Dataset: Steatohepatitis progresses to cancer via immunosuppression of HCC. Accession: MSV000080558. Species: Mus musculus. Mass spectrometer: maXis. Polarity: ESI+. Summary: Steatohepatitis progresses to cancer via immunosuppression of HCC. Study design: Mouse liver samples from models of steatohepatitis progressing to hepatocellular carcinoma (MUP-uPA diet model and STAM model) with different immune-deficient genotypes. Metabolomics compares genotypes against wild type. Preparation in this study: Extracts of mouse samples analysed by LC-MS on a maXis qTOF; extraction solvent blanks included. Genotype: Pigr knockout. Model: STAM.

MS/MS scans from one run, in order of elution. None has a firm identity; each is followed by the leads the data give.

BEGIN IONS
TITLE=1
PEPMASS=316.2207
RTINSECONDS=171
86.097 100 C5H12N+
185.128 73 C9H17N2O2+
157.133 38 C8H17N2O+
316.222 35 precursor
205.099 26
188.069 20
169.131 16
84.081 14 C5H10N+
186.130 13
143.109 13
END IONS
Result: Likely formula C15H29N3O4 ([M+H]+, ion C15H30N3O4+). This scan alone may not settle the call.

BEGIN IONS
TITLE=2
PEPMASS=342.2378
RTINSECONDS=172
342.236 100 precursor
229.154 81 C11H21N2O3+
230.160 14
227.174 13 C12H23N2O2+
211.142 11 C11H19N2O2+
183.148 10 C10H19N2O+
116.070 9 C5H10NO2+
136.080 6
86.096 5 C5H12N+
110.070 4 C5H8N3+
END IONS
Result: Likely diprotin A, CCC(C)C(N)C(=O)N1CCCC1C(=O)NC(C(=O)O)C(C)CC or a close isomer (C17H31N3O4, [M+H]+). Class: Carboxylic acids and derivatives.
Chance of each structure for C17H31N3O4 [M+H]+: diprotin A, CCC(C)C(N)C(=O)N1CCCC1C(=O)NC(C(=O)O)C(C)CC (0.31); Leu-Pro-Ile, CCC(C)C(NC(=O)C1CCCN1C(=O)C(N)CC(C)C)C(=O)O (0.06); Ile-Pro-Leu, CCC(C)C(N)C(=O)N1CCCC1C(=O)NC(CC(C)C)C(=O)O (0.04); Leu-Pro-Leu, CC(C)CC(N)C(=O)N1CCCC1C(=O)NC(CC(C)C)C(=O)O (0.03); other (0.56)

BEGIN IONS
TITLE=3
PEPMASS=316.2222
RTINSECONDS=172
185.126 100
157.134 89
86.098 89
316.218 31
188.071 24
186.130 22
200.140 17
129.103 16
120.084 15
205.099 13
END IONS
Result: Composition C15H30N3O4+; not identified further. This scan alone may not settle the call.

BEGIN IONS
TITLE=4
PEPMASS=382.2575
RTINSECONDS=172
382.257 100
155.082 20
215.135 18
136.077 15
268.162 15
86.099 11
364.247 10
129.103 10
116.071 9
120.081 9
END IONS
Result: Tentative composition C21H36NO5+. This scan alone may not settle the call.

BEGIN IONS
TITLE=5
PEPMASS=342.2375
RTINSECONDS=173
342.239 100 precursor
229.153 80 C11H21N2O3+
86.097 25 C5H12N+
211.145 24 C11H19N2O2+
230.158 14
129.102 11 C6H13N2O+
183.148 9 C10H19N2O+
186.085 7
120.080 7 C8H10N+
227.177 6
END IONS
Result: Likely diprotin A, CCC(C)C(N)C(=O)N1CCCC1C(=O)NC(C(=O)O)C(C)CC or a close isomer (C17H31N3O4, [M+H]+). Class: Carboxylic acids and derivatives.
Chance of each structure for C17H31N3O4 [M+H]+: diprotin A, CCC(C)C(N)C(=O)N1CCCC1C(=O)NC(C(=O)O)C(C)CC (0.31); Leu-Pro-Ile, CCC(C)C(NC(=O)C1CCCN1C(=O)C(N)CC(C)C)C(=O)O (0.06); Ile-Pro-Leu, CCC(C)C(N)C(=O)N1CCCC1C(=O)NC(CC(C)C)C(=O)O (0.04); Leu-Pro-Leu, CC(C)CC(N)C(=O)N1CCCC1C(=O)NC(CC(C)C)C(=O)O (0.03); other (0.56)

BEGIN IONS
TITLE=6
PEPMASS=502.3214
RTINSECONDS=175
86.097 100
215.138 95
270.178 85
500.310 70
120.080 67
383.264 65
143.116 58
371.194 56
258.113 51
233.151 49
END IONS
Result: Low-mass fragments fit 120.080 C8H10N+, 86.097 C5H12N+.

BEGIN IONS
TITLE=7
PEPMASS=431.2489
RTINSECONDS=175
86.097 100 C5H12N+
431.248 86 precursor
300.153 69 C13H22N3O5+
245.184 49 C12H25N2O3+
429.198 34
201.121 29
233.147 25
110.068 24
120.082 24
187.068 23
END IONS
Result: Likely formula C19H34N4O7 ([M+H]+, ion C19H35N4O7+). This scan alone may not settle the call.

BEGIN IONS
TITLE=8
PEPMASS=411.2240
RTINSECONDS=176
86.098 100 C5H12N+
120.081 56 C8H10N+
411.224 42 precursor
233.166 23
409.235 23
173.126 22
229.157 22
261.158 21 C15H21N2O2+
199.182 16
187.143 15 C9H19N2O2+
END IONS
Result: Tentative composition C19H31N4O6+. Another ion of the same compound would help confirm this.

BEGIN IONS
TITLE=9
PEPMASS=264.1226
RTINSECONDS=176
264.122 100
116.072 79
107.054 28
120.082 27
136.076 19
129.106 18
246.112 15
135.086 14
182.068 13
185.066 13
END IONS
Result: Likely formula C14H17NO4 ([M+H]+, ion C14H18NO4+).

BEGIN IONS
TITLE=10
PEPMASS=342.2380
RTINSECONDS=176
342.238 100 precursor
229.154 66 C11H21N2O3+
211.145 15 C11H19N2O2+
213.160 11 C11H21N2O2+
86.097 11 C5H12N+
183.149 8 C10H19N2O+
185.164 7 C10H21N2O+
230.156 6
227.176 4 C12H23N2O2+
212.148 3
END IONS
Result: Tentatively diprotin A, CCC(C)C(N)C(=O)N1CCCC1C(=O)NC(C(=O)O)C(C)CC or a related isomer (C17H31N3O4, [M+H]+). Class: Carboxylic acids and derivatives.
Chance of each structure for C17H31N3O4 [M+H]+: diprotin A, CCC(C)C(N)C(=O)N1CCCC1C(=O)NC(C(=O)O)C(C)CC (0.16); other (0.84)

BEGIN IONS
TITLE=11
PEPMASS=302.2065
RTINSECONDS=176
171.112 100 C8H15N2O2+
143.118 84 C7H15N2O+
86.099 53
132.103 34
302.204 14 precursor
285.115 12
201.117 11
269.176 11
173.118 11
244.171 10
END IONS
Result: Likely formula C14H27N3O4 ([M+H]+, ion C14H28N3O4+).
Chance of each structure for C14H27N3O4 [M+H]+: Gly-Leu-Ile, CCC(C)C(NC(=O)C(CC(C)C)NC(=O)CN)C(=O)O (0.12); Gly-Ile-Ile, CCC(C)C(NC(=O)C(NC(=O)CN)C(C)CC)C(=O)O (0.12); Gly-Leu-Leu, CC(C)CC(NC(=O)C(CC(C)C)NC(=O)CN)C(=O)O (0.11); Gly-Ile-Leu, CCC(C)C(NC(=O)CN)C(=O)NC(CC(C)C)C(=O)O (0.09); Ala-Val-Leu, CC(C)CC(NC(=O)C(NC(=O)C(C)N)C(C)C)C(=O)O (0.05); other (0.51)

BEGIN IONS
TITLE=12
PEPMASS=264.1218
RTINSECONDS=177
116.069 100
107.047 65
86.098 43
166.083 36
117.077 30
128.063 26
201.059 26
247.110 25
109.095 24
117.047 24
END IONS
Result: No confident match or formula.

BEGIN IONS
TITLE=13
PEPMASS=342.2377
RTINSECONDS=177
342.237 100 precursor
229.154 68 C11H21N2O3+
213.158 19 C11H21N2O2+
86.098 18
211.141 15
183.147 12 C10H19N2O+
185.163 8 C10H21N2O+
230.157 8
212.144 5
231.167 4
END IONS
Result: Tentatively diprotin A, CCC(C)C(N)C(=O)N1CCCC1C(=O)NC(C(=O)O)C(C)CC or a related isomer (C17H31N3O4, [M+H]+). Class: Carboxylic acids and derivatives.
Chance of each structure for C17H31N3O4 [M+H]+: diprotin A, CCC(C)C(N)C(=O)N1CCCC1C(=O)NC(C(=O)O)C(C)CC (0.16); other (0.84)

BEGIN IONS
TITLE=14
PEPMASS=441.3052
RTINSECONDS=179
441.307 100 precursor
86.099 36
326.245 29
185.164 18 C10H21N2O+
195.149 18 C11H19N2O+
229.153 17 C11H21N2O3+
298.249 14 C16H32N3O2+
439.236 14
116.069 10
327.246 9
END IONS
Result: Tentative composition C22H41N4O5+. This scan alone may not settle the call.

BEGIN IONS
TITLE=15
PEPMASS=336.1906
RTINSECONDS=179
120.081 100 C8H10N+
177.101 95 C10H13N2O+
86.097 92 C5H12N+
205.093 66
336.189 54 precursor
221.151 36 C9H21N2O4+
121.082 32
272.173 29
178.103 28
334.202 27
END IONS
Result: Tentative composition C17H26N3O4+.
Chance of each structure for C17H25N3O4 [M+H]+: Phe-Gly-Leu, CC(C)CC(NC(=O)CNC(=O)C(N)Cc1ccccc1)C(=O)O (0.15); Gly-Phe-Leu, CC(C)CC(NC(=O)C(Cc1ccccc1)NC(=O)CN)C(=O)O (0.09); Leu-Gly-Phe, CC(C)CC(N)C(=O)NCC(=O)NC(Cc1ccccc1)C(=O)O (0.08); Gly-Leu-Phe, CC(C)CC(NC(=O)CN)C(=O)NC(Cc1ccccc1)C(=O)O (0.06); Gly-Phe-Ile, CCC(C)C(NC(=O)C(Cc1ccccc1)NC(=O)CN)C(=O)O (0.05); other (0.57)

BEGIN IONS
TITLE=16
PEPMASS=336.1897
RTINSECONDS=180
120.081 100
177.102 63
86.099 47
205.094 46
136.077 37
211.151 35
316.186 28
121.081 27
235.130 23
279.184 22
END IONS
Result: Tentative composition C17H26N3O4+.

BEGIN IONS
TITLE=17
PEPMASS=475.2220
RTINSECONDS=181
229.154 100 C11H21N2O3+
475.222 23 precursor
86.097 16 C5H12N+
171.078 14
219.076 13 C11H11N2O3+
120.080 12 C8H10N+
230.157 10
473.297 10
129.106 7
472.247 6
END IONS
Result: Likely formula C20H34N4O7S ([M+H]+, ion C20H35N4O7S+).
Chance of each structure for C20H34N4O7S [M+H]+: CCC(C)C(NC(=O)C1CCCN1C(=O)C(CCSC)NC(=O)C(N)CC(=O)O)C(=O)O (in silico) (0.09); CSCCC(NC(=O)C(N)CC(=O)O)C(=O)N1CCCC1C(=O)NC(CC(C)C)C(=O)O (in silico) (0.04); other (0.87)

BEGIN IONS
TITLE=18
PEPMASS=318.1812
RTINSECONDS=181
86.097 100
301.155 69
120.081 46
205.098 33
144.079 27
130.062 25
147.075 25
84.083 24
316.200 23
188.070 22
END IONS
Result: Candidate ion formulas, none certain: C17H24N3O3+, score 0.84; C14H28N3O3S+, score 0.15. The first would be C17H23N3O3 as [M+H]+. If C17H24N3O3+: fragment formulas: 301.155 C17H21N2O3+, 205.098 C11H13N2O2+, 188.070 C11H10NO2+, 147.075 C5H11N2O3+, 144.079 C10H10N+, 130.062 C4H8N3O2+, 120.081 C8H10N+, 86.097 C5H12N+. Losses from the precursor: NH3 to 301.155.

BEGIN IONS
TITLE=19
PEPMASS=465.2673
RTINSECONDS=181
334.174 100 C17H24N3O4+
120.081 99 C8H10N+
86.098 91
235.106 87 C12H15N2O3+
136.076 79 C8H10NO+
465.268 75 precursor
207.112 71 C11H15N2O2+
231.171 53 C11H23N2O3+
463.259 39
348.188 37 C18H26N3O4+
END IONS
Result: Tentative composition C23H37N4O6+. This scan alone may not settle the call.

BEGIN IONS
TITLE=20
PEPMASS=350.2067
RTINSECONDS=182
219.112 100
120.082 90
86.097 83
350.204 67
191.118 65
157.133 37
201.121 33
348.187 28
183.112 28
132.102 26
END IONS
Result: Likely formula C18H27N3O4 ([M+H]+, ion C18H28N3O4+).

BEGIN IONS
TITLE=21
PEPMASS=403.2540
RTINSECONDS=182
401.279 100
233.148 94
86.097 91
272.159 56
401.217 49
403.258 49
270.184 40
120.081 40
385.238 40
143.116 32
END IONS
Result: Low-mass fragments fit 120.081 C8H10N+, 86.097 C5H12N+.

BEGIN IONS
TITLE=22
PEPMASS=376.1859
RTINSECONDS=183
376.183 100 precursor
243.132 26
279.135 25 C14H19N2O4+ (C3H8NNaO lost)
86.098 15
374.235 14
116.071 14 C5H10NO2+
215.137 13
374.160 11
87.101 10
102.054 10 C4H8NO2+
END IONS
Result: Likely formula C17H27N3O5 ([M+Na]+, ion C17H27N3NaO5+). Class: Carboxylic acids and derivatives. Another ion of the same compound would help confirm this.

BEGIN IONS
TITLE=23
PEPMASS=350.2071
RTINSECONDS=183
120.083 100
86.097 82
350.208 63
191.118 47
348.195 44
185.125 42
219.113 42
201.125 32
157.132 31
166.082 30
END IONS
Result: Tentative composition C18H28N3O4+.

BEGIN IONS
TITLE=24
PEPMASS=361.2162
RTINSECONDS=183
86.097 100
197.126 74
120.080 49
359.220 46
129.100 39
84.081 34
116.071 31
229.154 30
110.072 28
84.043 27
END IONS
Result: Low-mass fragments fit 120.080 C8H10N+, 116.071 C5H10NO2+, 86.097 C5H12N+, 84.081 C5H10N+.

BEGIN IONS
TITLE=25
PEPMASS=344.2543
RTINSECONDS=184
213.158 100 C11H21N2O2+
86.098 73
344.253 71 precursor
185.164 47 C10H21N2O+
342.234 34
227.175 26 C12H23N2O2+
245.182 21
261.151 21
211.142 18 C11H19N2O2+
120.082 17 C8H10N+
END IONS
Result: Tentative composition C17H34N3O4+. This scan alone may not settle the call.
Chance of each structure for C17H33N3O4 [M+H]+: Val-Ile-Ile, CCC(C)C(NC(=O)C(NC(=O)C(N)C(C)C)C(C)CC)C(=O)O (0.25); Val-Ile-Leu, CCC(C)C(NC(=O)C(N)C(C)C)C(=O)NC(CC(C)C)C(=O)O (0.05); Ile-Val-Ile, CCC(C)C(N)C(=O)NC(C(=O)NC(C(=O)O)C(C)CC)C(C)C (0.03); Ile-Val-Leu, CCC(C)C(N)C(=O)NC(C(=O)NC(CC(C)C)C(=O)O)C(C)C (0.03); Leu-Val-Ile, CCC(C)C(NC(=O)C(NC(=O)C(N)CC(C)C)C(C)C)C(=O)O (0.03); other (0.61)

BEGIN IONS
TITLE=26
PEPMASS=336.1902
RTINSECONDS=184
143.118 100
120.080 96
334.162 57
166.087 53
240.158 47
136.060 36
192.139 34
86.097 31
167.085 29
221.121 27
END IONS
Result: Tentative composition C17H26N3O4+.

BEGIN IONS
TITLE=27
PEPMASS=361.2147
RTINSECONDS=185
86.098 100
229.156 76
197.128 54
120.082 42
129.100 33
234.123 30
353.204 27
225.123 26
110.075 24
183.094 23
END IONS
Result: Low-mass fragments fit 120.082 C8H10N+.

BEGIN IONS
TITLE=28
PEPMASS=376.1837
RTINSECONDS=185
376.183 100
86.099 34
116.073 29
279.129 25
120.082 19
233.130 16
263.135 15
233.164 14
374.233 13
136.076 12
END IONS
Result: Low-mass fragments fit 136.076 C8H10NO+, 120.082 C8H10N+.

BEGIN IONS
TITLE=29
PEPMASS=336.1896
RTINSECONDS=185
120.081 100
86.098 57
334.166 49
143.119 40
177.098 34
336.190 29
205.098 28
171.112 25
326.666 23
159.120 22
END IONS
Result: Tentative composition C17H26N3O4+. This scan alone may not settle the call.

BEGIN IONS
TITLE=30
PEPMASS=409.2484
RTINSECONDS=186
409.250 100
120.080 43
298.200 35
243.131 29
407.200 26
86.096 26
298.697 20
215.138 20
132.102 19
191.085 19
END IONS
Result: Low-mass fragments fit 132.102 C6H14NO2+, 120.080 C8H10N+, 86.096 C5H12N+.
